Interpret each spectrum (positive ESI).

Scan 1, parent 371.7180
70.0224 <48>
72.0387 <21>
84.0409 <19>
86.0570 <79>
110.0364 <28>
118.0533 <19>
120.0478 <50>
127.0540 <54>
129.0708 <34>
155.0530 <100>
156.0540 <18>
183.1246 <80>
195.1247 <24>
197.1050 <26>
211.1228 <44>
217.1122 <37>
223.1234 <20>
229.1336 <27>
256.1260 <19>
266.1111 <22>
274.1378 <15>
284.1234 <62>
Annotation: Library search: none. No confident formula. By mass alone: 127.0540 C10H7+. Elutes at 213 s.

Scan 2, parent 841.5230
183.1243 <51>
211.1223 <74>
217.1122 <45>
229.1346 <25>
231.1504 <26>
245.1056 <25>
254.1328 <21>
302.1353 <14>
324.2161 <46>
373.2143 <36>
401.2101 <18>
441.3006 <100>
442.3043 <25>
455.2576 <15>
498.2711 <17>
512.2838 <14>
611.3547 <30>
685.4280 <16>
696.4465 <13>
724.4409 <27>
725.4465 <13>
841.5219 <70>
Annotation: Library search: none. No confident formula. Elutes at 217 s.

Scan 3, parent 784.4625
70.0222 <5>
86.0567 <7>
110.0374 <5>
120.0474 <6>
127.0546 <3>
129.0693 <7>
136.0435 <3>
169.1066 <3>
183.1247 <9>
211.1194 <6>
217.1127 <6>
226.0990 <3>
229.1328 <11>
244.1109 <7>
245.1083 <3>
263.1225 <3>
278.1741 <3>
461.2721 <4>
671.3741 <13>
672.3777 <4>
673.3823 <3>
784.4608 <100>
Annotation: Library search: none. No confident formula. By mass alone: 127.0546 C10H7+. Elutes at 227 s.

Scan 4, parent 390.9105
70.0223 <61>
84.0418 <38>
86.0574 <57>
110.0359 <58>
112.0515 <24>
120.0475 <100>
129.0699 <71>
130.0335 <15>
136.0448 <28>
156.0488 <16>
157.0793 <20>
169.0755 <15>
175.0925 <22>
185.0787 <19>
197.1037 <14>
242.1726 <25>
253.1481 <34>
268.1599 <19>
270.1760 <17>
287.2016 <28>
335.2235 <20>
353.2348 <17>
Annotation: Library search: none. No confident formula. Elutes at 234 s.

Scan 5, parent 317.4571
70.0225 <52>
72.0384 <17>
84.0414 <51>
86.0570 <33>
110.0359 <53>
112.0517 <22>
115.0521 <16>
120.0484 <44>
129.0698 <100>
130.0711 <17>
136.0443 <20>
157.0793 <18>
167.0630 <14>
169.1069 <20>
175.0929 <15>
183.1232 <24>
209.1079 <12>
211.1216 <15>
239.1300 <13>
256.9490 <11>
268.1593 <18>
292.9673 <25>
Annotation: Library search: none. No confident formula. Elutes at 234 s.

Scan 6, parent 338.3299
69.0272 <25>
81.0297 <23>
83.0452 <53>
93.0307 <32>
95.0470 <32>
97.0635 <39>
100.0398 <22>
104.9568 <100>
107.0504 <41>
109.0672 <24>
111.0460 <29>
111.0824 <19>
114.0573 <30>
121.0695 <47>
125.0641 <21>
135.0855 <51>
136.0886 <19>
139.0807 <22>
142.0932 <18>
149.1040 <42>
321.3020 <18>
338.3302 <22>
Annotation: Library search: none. No confident formula. Losses from the precursor: NH3 to 321.3020. By mass alone: 100.0398 C4H6NO2+. Elutes at 403 s.

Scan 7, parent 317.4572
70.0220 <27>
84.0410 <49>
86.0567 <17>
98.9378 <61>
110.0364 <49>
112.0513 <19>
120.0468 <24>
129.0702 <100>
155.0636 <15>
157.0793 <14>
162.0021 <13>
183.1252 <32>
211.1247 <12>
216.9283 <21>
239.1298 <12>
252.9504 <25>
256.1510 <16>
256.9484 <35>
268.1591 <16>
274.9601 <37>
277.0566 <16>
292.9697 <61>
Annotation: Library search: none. No confident formula. Elutes at 589 s.

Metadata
Species: Paenibacillus
Mass spectrometer: impact HD
Medium: Nutrient Broth
Material: bacterial culture extract
Time: 96 h
Treatment: coffee extract
Data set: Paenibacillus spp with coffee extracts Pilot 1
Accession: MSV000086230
